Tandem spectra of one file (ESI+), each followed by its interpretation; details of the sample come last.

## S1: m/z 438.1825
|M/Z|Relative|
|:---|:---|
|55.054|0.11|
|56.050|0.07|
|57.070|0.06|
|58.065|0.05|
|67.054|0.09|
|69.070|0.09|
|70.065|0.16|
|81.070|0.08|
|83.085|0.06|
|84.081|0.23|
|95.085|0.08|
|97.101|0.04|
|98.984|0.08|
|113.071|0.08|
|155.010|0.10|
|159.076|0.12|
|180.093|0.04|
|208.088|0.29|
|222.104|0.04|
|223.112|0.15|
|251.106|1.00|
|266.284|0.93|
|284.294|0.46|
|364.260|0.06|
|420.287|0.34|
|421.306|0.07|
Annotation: By mass alone: 159.076 C6H11N2O3+, 113.071 C5H9N2O+, 95.085 C7H11+, 84.081 C5H10N+, 83.085 C6H11+, 81.070 C6H9+, 70.065 C4H8N+, 69.070 C5H9+, 67.054 C5H7+, 57.070 C4H9+, 56.050 C3H6N+, 55.054 C4H7+. Possible markers: 84.081 (lysine or pipecolate immonium), 70.065 (proline immonium). Retention time: 7.6 min.

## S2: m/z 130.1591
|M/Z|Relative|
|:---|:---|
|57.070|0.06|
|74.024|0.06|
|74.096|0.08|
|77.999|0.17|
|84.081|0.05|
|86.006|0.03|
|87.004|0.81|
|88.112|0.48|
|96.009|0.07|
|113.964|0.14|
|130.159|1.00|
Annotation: The ion is C8H20N+. Retention time: 7.6 min.

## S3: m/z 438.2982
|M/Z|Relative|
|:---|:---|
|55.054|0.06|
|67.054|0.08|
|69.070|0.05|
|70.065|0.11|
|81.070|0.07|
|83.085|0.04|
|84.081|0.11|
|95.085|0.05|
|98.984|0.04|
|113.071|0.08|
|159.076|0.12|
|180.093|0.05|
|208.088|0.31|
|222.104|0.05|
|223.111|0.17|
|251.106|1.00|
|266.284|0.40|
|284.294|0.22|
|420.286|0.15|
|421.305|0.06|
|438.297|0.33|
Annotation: Tentative composition C21H45NO6P+. Retention time: 7.7 min.

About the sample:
Organism or sample type: Mus musculus
Mass spectrometer: Q Exactive
Project: Undernourished Mouse Metabolomics Protein Restriction
Repository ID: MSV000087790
